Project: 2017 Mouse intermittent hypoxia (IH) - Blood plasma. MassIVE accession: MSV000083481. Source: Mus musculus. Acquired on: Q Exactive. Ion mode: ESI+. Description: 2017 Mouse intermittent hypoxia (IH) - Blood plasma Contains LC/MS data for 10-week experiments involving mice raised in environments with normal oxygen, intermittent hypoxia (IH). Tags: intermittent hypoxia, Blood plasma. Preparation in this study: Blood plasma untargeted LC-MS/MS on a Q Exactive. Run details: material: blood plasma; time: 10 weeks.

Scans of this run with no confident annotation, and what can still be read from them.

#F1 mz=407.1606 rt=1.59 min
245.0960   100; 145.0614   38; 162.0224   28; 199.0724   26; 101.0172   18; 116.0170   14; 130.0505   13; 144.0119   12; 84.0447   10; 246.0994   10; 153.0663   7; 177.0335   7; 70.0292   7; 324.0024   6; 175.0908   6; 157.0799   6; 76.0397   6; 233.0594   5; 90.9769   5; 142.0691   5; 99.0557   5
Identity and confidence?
Tentative composition C15H27N4O7S+. (p = 0.53).
Annotated peaks: 70.0292 C3H4NO+; 76.0397 C2H6NO2+; 84.0447 C4H6NO+; 99.0557 C4H7N2O+; 101.0172 C3H5N2S+; 116.0170 C4H6NOS+; 130.0505 C5H8NO3+; 142.0691 C7H12NS+; 144.0119 C5H6NO2S+; 145.0614 C5H9N2O3+; 153.0663 C7H9N2O2+; 157.0799 C7H13N2S+; 162.0224 C5H8NO3S+; 175.0908 C7H15N2OS+; 199.0724 C8H11N2O4+; 233.0594 C8H13N2O4S+; 245.0960 C10H17N2O3S+

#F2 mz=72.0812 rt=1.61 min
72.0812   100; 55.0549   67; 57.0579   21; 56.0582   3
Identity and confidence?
Tentative composition C4H10N+. (p = 0.87).
Annotated peaks: 55.0549 C4H7+ (loss of NH3); 72.0812 C4H10N+ precursor

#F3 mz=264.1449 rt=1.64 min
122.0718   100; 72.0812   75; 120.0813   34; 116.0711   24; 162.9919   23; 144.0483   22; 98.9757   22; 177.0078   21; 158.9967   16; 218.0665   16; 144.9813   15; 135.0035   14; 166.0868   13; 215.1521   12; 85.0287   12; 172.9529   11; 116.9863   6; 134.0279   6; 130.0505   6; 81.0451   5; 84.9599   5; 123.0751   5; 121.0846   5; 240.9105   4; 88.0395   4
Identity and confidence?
Tentative composition C11H22NO6+. The call may need more than this one scan.

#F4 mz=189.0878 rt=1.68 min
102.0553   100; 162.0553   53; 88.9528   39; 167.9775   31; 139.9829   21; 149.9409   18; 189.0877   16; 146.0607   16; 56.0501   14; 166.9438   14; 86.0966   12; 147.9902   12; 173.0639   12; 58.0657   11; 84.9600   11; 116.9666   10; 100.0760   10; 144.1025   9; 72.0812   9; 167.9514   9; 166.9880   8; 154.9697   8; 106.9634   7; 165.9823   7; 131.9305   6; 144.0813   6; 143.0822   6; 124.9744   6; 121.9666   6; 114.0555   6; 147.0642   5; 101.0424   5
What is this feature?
The ion is C7H13N2O4+. May be an in-source fragment. Some main peaks are unassigned, so the spectrum may be mixed.

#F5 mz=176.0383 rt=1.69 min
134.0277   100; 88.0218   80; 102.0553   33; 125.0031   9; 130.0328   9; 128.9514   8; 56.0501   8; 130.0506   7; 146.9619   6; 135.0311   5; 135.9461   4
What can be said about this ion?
Likely CC(=O)N1CSCC1C(=O)O (C6H9NO3S, [M+H]+). (p = 0.73).
Annotated peaks: 56.0501 C3H6N+; 88.0218 C3H6NS+ (loss of C3H4O3); 102.0553 C4H8NO2+ (loss of C2H2OS); 130.0328 C5H8NOS+ (loss of CH2O2); 130.0506 C5H8NO3+ (loss of CH2S); 134.0277 C4H8NO2S+ (loss of C2H2O)
Chance of each structure for C6H9NO3S [M+H]+: CC(=O)N1CSCC1C(=O)O, p=73%; not listed, p=27%

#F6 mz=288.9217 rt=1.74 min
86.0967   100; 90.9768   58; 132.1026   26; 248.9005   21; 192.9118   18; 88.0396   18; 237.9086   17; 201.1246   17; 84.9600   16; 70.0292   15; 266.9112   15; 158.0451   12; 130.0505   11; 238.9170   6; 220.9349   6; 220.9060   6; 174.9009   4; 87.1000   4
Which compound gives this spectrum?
Reads as inorganic or metal-containing ion. A better scan would help confirm this. (p = 0.78)

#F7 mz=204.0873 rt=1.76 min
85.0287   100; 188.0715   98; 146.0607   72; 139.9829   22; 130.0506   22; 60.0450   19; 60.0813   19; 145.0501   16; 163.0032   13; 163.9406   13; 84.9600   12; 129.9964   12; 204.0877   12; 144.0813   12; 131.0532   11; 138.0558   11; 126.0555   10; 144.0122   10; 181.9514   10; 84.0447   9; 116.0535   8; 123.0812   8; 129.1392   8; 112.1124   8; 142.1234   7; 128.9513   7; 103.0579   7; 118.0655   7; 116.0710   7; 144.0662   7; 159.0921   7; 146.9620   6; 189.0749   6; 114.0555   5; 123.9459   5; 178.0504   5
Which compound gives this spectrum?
Tentative composition C8H14NO5+. The call may need more than this one scan. Some main peaks are unassigned, so the spectrum may be mixed.

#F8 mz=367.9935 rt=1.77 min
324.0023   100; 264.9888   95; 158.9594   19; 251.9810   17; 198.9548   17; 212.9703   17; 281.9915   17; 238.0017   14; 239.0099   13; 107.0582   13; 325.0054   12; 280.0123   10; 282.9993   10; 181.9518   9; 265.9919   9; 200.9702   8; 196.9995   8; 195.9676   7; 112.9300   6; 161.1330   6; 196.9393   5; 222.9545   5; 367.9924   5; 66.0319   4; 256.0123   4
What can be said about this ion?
Probably not a sample metabolite as such: iron adduct ion, FeC9H14NO11+. (p = 0.80)

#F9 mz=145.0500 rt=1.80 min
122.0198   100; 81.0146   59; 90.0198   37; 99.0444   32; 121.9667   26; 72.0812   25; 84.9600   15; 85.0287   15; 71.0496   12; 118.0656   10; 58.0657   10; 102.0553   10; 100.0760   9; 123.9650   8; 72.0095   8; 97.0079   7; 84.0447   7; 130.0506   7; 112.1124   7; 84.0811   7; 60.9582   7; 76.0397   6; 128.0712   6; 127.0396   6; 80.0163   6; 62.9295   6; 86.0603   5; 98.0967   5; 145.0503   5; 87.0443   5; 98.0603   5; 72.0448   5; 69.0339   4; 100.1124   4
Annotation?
The ion is C6H9O4+. Some main peaks are unassigned, so the spectrum may be mixed.

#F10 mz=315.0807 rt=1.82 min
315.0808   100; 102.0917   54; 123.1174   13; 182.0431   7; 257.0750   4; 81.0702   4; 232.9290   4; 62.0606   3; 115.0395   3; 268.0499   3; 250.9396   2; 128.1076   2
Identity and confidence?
Likely EDTA, O=C(O)CN(CCN(CC(=O)O)CC(=O)O)CC(=O)O (C10H16N2O8, [M+Na]+). Likely class: Carboxylic acids and derivatives. (p = 0.84).
Annotated peaks: 62.0606 C2H8NO+; 81.0702 C6H9+; 102.0917 C5H12NO+; 115.0395 C5H7O3+; 128.1076 C7H14NO+; 182.0431 C6H9NNaO4+; 257.0750 C8H14N2NaO6+ (loss of C2H2O2); 315.0808 C10H16N2NaO8+ precursor
Chance of each structure for C10H16N2O8 [M+Na]+: EDTA, O=C(O)CN(CCN(CC(=O)O)CC(=O)O)CC(=O)O, p=84%; O=CC(O)N(CCN(CC(=O)O)CC(=O)O)CC(=O)O, p=5%; not listed, p=11%

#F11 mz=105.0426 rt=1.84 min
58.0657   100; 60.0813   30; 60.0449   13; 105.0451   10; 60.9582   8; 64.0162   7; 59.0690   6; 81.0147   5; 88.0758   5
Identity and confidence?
The ion is C4H6N2Na+. Another ion of the same compound would help confirm this.

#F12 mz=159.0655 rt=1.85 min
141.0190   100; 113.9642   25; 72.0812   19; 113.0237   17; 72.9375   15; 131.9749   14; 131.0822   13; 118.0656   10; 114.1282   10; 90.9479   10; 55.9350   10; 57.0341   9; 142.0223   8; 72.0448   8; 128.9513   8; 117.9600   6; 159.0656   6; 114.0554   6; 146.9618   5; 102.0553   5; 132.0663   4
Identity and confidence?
The ion is C7H11O4+. May be an in-source fragment. Some main peaks are unassigned, so the spectrum may be mixed.

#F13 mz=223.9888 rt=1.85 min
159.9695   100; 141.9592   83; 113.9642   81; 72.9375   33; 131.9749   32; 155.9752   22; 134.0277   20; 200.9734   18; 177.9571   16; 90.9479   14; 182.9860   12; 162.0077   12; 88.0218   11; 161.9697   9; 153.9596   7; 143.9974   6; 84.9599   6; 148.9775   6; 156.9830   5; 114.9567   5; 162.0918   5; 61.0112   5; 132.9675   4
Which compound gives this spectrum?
Reads as inorganic or metal-containing ion. (p = 0.80)

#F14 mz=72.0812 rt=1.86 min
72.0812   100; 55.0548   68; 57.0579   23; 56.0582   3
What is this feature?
Ion C4H10N+, likely [M+H]+ of C4H9N; structure open. (p = 0.87).
Annotated peaks: 55.0548 C4H7+ (loss of NH3); 72.0812 C4H10N+ precursor

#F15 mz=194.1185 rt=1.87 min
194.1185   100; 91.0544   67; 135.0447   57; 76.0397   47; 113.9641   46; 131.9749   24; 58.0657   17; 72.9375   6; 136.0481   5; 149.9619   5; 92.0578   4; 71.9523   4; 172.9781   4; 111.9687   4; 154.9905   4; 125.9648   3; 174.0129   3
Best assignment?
Ion C11H16NO2+, likely [M+H]+ of C11H15NO2; structure open. A better scan would help confirm this. (p = 0.74).
Annotated peaks: 58.0657 C3H8N+; 76.0397 C2H6NO2+; 91.0544 C7H7+; 135.0447 C8H7O2+ (loss of C3H9N); 194.1185 C11H16NO2+ precursor
